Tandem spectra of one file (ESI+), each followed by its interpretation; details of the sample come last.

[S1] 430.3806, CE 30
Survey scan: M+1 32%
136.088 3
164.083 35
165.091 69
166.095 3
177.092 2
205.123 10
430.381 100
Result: Small ions: 165.091 C10H13O2+. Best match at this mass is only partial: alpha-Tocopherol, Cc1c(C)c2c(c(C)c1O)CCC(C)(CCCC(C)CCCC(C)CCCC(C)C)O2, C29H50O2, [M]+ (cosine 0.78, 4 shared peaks). tR 5.3 min.

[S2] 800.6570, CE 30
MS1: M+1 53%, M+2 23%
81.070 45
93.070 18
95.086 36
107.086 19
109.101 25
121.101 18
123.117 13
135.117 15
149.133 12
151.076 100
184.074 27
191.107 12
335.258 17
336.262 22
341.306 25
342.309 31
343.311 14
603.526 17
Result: Small ions: 151.076 C9H11O2+, 149.133 C11H17+, 135.117 C10H15+, 123.117 C9H15+, 121.101 C9H13+, 109.101 C8H13+, 107.086 C8H11+, 95.086 C7H11+, 93.070 C7H9+, 81.070 C6H9+. tR 5.6 min.

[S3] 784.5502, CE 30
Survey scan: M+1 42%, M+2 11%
71.086 6 C5H11+
81.070 7 C6H9+
86.097 7 C5H12N+
95.086 7 C7H11+
109.101 5 C8H13+
125.000 4
175.148 10 C13H19+
184.074 100 C5H15NO4P+
261.222 6 C18H29O+
289.217 5 C19H29O2+
327.290 23 C20H39O3+
331.263 26 C22H35O2+
335.259 16 C21H35O3+
369.278 4
387.290 44 C25H39O3+
587.504 9 C38H67O4+
643.530 83 C41H71O5+
741.505 4
Result: Best ion formula, uncertain: C43H79NO9P+. Estimated probability 0.78. tR 5.3 min.

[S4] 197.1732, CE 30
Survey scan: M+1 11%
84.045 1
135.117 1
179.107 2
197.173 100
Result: Composition C12H22NO+; not identified further. The selected precursor is its M+1 isotope peak. tR 5.5 min.

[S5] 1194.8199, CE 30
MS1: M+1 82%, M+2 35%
83.049 10 C5H7O+
107.049 13 C7H7O+
149.060 9 C9H9O2+
163.112 31 C11H15O+
205.123 11 C13H17O2+
219.175 90 C15H23O+
415.176 14 C23H27O7+
563.228 100
619.291 59
675.354 61 C40H51O9+
711.280 8
729.292 44 C41H45O12+
731.416 67 C44H59O9+
785.354 30 C45H53O12+
787.479 21 C48H67O9+
841.416 16 C49H61O12+
843.542 18 C52H75O9+
899.604 17 C56H83O9+
Result: Best ion formula, uncertain: C73H112NO12+. Estimated probability 0.69. tR 5.5 min.

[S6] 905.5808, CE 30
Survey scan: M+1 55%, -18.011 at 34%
491.244 10
531.239 13
533.256 19 C33H33N4O3+
535.235 43 C32H31N4O4+
536.242 20
549.250 17 C33H33N4O4+
565.283 10 C34H37N4O4+
577.245 20 C34H33N4O5+
579.224 9 C33H31N4O6+
591.261 36 C35H35N4O5+
594.247 9
595.256 13 C34H35N4O6+
608.264 18
609.271 100 C35H37N4O6+
627.289 10
869.558 15 C55H73N4O5+
887.569 77 C55H75N4O6+
905.579 14 precursor
Result: Best ion formula, uncertain: C55H77N4O7+. Estimated probability 0.52. tR 5.3 min.

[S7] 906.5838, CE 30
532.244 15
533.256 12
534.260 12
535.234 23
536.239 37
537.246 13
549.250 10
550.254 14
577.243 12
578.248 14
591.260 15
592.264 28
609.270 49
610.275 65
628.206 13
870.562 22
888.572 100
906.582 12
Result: Precursor loses H2O to 888.572, 2 H2O to 870.562. tR 5.6 min.

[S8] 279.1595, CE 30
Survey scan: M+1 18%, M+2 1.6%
149.024 100 C8H5O3+
205.086 2
Result: [M+H]+ of C16H22O4; a weak lead is Dibutyl phthalate, CCCCOC(=O)c1ccccc1C(=O)OCCCC or something close to it. Class: Benzene and substituted derivatives. Estimated probability 0.61. tR 5.3 min.
Possible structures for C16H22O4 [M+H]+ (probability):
  Dibutyl phthalate, CCCCOC(=O)c1ccccc1C(=O)OCCCC (0.48)
  Diisobutyl phthalate, CC(C)COC(=O)c1ccccc1C(=O)OCC(C)C (0.07)
  Octyl hydrogen phthalate, CCCCCCCCOC(=O)c1ccccc1C(=O)O (0.06)
  Butyl isobutyl phthalate, CCCCOC(=O)c1ccccc1C(=O)OCC(C)C (0.03)
  other (0.36)

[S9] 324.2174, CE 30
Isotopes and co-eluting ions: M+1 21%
149.024 100 C8H5O3+
205.086 19
219.192 2
219.213 2
Result: Ion C18H30NO4+, likely [M+NH4]+ of C18H26O4; structure open. Estimated probability 0.96. tR 5.3 min.
Possible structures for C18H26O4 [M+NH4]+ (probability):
  1-O-butyl 2-O-hexyl benzene-1,2-dicarboxylate, CCCCCCOC(=O)c1ccccc1C(=O)OCCCC (0.13)
  other (0.87)

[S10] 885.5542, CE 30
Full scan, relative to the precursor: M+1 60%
473.196 4
474.206 3
475.213 3
519.241 10 C32H31N4O3+
547.235 100 C33H31N4O4+
579.261 16 C34H35N4O5+
606.248 18 C35H34N4O6+•
607.256 77 C35H35N4O6+
857.559 8 C54H73N4O5+
885.553 37 precursor
Result: [M+H]+ of C55H72N4O6; a weak lead is Pheophytin-b, C=Cc1c(C)c2cc3nc(c4c5[nH]c(cc6nc(cc1[nH]2)C(C=O)=C6CC)c(C)c5C(=O)C4C(=O)OC)C(CCC(=O)OCC=C(C)CCCC(C)CCCC(C)CCCC(C)C)C3C or something close to it. Class: Tetrapyrroles and derivatives. Estimated probability 0.67. tR 5.2 min.
Possible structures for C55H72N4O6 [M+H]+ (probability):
  Pheophytin-b, C=Cc1c(C)c2cc3nc(c4c5[nH]c(cc6nc(cc1[nH]2)C(C=O)=C6CC)c(C)c5C(=O)C4C(=O)OC)C(CCC(=O)OCC=C(C)CCCC(C)CCCC(C)CCCC(C)C)C3C (0.67)
  other (0.33)

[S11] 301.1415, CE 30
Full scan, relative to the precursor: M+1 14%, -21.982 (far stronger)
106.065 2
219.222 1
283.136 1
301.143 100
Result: Composition C16H22NaO4+; not identified further. Another ion of the same compound would help confirm this. tR 5.7 min.

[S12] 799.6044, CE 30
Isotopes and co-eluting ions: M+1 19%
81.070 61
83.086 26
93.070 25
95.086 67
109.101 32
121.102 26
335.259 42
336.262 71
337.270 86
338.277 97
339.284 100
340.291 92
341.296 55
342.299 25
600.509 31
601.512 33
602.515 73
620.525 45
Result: Small ions: 121.102 C9H13+, 109.101 C8H13+, 95.086 C7H11+, 93.070 C7H9+, 83.086 C6H11+, 81.070 C6H9+. tR 5.1 min.

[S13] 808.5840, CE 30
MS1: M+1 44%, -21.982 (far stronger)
71.073 5
71.086 4 C5H11+
81.070 9 C6H9+
83.086 3
85.101 3
86.097 40 C5H12N+
95.086 9 C7H11+
97.101 2
109.101 4 C8H13+
123.117 2
146.982 100 C2H5NaO4P+
465.238 4 C23H39NaO6P+
603.535 20 C39H71O4+
625.517 59
749.510 56 C41H75NaO8P+
808.584 85 precursor
Result: Ion C44H84NNaO8P+, likely [M+Na]+ of C44H84NO8P; structure open. Class: Glycerophospholipids. Estimated probability 0.72. tR 5.6 min.

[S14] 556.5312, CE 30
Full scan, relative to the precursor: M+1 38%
70.065 2
81.070 6 C6H9+
83.086 5 C6H11+
95.086 7 C7H11+
97.101 5 C7H13+
109.101 4 C8H13+
254.284 5 C17H36N+
266.285 26 C18H36N+
272.259 10 C16H34NO2+
284.295 28 C18H38NO+
520.509 9 C34H66NO2+
538.520 100 C34H68NO3+
556.530 9 precursor
Result: Probably Cer 34:0;O3, C34H69NO4, as [M+H]+. Estimated probability 0.90. tR 5.5 min.

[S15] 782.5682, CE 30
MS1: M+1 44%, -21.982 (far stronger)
71.073 4
71.086 4
81.070 6 C6H9+
83.086 4 C6H11+
85.101 3
86.097 37 C5H12N+
86.948 3
95.086 7 C7H11+
97.101 3
109.102 4 C8H13+
121.102 2
146.982 97 C2H5NaO4P+
184.074 25
467.253 4
577.520 22 C37H69O4+
599.502 51 C37H68NaO4+
723.495 60 C39H73NaO8P+
782.568 100 precursor
Result: Probably PC 34:1, C42H82NO8P, as [M+Na]+. Estimated probability 0.77. tR 5.4 min.

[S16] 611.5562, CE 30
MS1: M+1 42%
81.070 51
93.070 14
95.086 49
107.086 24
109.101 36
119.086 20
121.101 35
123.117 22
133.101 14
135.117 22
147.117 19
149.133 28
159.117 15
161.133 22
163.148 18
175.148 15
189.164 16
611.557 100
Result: Tentative formulas, best first: C45H71+ (100% of fragment height). If C45H71+: fragment formulas: 189.164 C14H21+, 175.148 C13H19+, 163.148 C12H19+, 161.133 C12H17+, 159.117 C12H15+, 149.133 C11H17+, 147.117 C11H15+, 135.117 C10H15+, 133.101 C10H13+, 123.117 C9H15+, 121.101 C9H13+, 119.086 C9H11+, 109.101 C8H13+, 107.086 C8H11+, 95.086 C7H11+, 93.070 C7H9+, 81.070 C6H9+. tR 5.4 min.

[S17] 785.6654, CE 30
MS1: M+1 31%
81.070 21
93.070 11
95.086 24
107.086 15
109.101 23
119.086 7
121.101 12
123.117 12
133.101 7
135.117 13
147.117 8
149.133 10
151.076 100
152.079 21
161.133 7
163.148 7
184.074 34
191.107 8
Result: Small ions: 163.148 C12H19+, 161.133 C12H17+, 151.076 C9H11O2+, 149.133 C11H17+, 147.117 C11H15+, 135.117 C10H15+, 133.101 C10H13+, 123.117 C9H15+, 121.101 C9H13+, 119.086 C9H11+, 109.101 C8H13+, 107.086 C8H11+, 95.086 C7H11+, 93.070 C7H9+, 81.070 C6H9+. tR 5.7 min.

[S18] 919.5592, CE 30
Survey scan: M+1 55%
483.245 3
511.236 10
515.266 8
539.230 10 C31H31N4O5+
543.261 6 C31H35N4O5+
549.213 4
553.244 5 C32H33N4O5+
567.224 7 C32H31N4O6+
570.248 5
571.256 22 C32H35N4O6+
581.240 100 C33H33N4O6+
598.242 3
599.250 55 C33H35N4O7+
641.265 7
849.549 3
859.538 54 C53H71N4O6+
877.548 36 C53H73N4O7+
919.564 11 precursor
Result: Best ion formula, uncertain: C55H75N4O8+. Estimated probability 0.63. tR 5.2 min.

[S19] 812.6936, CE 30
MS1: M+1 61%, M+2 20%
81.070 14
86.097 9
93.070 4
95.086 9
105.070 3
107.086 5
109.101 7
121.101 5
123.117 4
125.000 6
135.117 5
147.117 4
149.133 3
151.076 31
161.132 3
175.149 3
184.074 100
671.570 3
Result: Small ions: 151.076 C9H11O2+, 135.117 C10H15+, 109.101 C8H13+, 107.086 C8H11+, 95.086 C7H11+, 86.097 C5H12N+, 81.070 C6H9+. tR 5.7 min.

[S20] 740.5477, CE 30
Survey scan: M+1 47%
85.065 4 C5H9O+
91.054 14 C7H7+
95.086 2
105.070 3
133.101 100 C10H13+
135.081 2
147.081 4
153.091 13 C9H13O2+
171.102 8 C9H15O3+
239.237 3
409.332 4
427.342 3
723.520 2
Result: Best ion formula, uncertain: C45H74NO7+. Estimated probability 0.68. tR 5.6 min.
Possible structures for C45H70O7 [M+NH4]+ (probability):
  CCCCCCCCCCCCCCCC(=O)OCC(O)C1OC(c2ccc(CCC)cc2)OC2C(CCC)OC(c3ccc(CCC)cc3)OC12 (in silico) (0.12)
  CCCCCCCCCCCCCCCC(=O)OC(CO)C1OC(c2ccc(CCC)cc2)OC2C(CCC)OC(c3ccc(CCC)cc3)OC12 (in silico) (0.03)
  other (0.85)

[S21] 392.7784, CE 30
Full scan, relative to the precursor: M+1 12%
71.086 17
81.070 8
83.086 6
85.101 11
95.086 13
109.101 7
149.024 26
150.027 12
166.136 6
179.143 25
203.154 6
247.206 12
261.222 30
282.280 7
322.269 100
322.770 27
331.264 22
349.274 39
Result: Reads as multiply charged ion. Another ion of the same compound would help confirm this. Estimated probability 0.90. tR 5.3 min.

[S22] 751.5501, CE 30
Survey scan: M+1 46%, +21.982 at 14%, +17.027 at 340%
71.086 16 C5H11+
81.070 10 C6H9+
83.086 9 C6H11+
85.101 13 C6H13+
95.086 17 C7H11+
97.101 8 C7H13+
109.101 10 C8H13+
111.117 2
123.117 6 C9H15+
137.133 3
253.253 6 C17H33O+
327.290 8 C20H39O3+
579.535 100 C37H71O4+
Result: Best ion formula, uncertain: C40H80O10P+. tR 5.4 min.

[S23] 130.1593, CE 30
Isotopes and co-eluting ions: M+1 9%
74.097 10 C4H12N+
88.112 53 C5H14N+
130.159 100 precursor
Result: Composition C8H20N+; not identified further. Class: Organonitrogen compounds. Estimated probability 1.00. tR 5.3 min.

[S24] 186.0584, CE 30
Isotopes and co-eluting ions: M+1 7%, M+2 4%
93.058 1 C6H7N+•
106.065 6 C7H8N+
168.048 2 C8H10NOS+
186.058 100 precursor
Result: Best ion formula, uncertain: C8H12NO2S+. This spectrum alone may not be enough to confirm it. Estimated probability 0.84. tR 5.3 min.

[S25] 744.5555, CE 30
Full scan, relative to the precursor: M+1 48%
71.086 6 C5H11+
72.081 28 C4H10N+
79.054 3
81.070 16 C6H9+
83.086 6 C6H11+
85.101 5 C6H13+
93.070 3
95.086 17 C7H11+
97.101 3
107.086 2
109.101 9 C8H13+
121.101 2
123.117 5 C9H15+
137.133 2
170.058 31 C4H13NO4P+
239.237 4
263.238 3
575.504 100 C37H67O4+
Result: Ion C41H79NO8P+, likely [M+H]+ of C41H78NO8P; structure open. Class: Glycerophospholipids. Estimated probability 0.99. tR 5.1 min.
Possible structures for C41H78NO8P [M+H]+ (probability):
  CCCCCC=CCC=CCCCCCCCC(=O)OCC(COP(=O)(O)OCCN(C)C)OC(=O)CCCCCCCCCCCCCCC (0.23)
  CCCCCC=CCC=CCCCCCCCC(=O)OC(COC(=O)CCCCCCCCCCCCCCC)COP(=O)(O)OCCN(C)C (0.21)
  CCCCC=CCCCCCCCC(=O)OCC(COP(=O)(O)OCCN(C)C)OC(=O)CCCCCCCCCC=CCCCCCCCC (0.05)
  CCCCC=CCCCCCCCC(=O)OC(COC(=O)CCCCCCCCCC=CCCCCCCCC)COP(=O)(O)OCCN(C)C (0.04)
  other (0.47)

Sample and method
Organism or sample type: Arabidopsis thaliana
Mass spectrometer: Thermo Q Exactive HF hybrid Orbitrap
Sample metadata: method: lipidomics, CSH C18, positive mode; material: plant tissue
Project: Arabidopsis Nit1 knockout metabolomics
Accession: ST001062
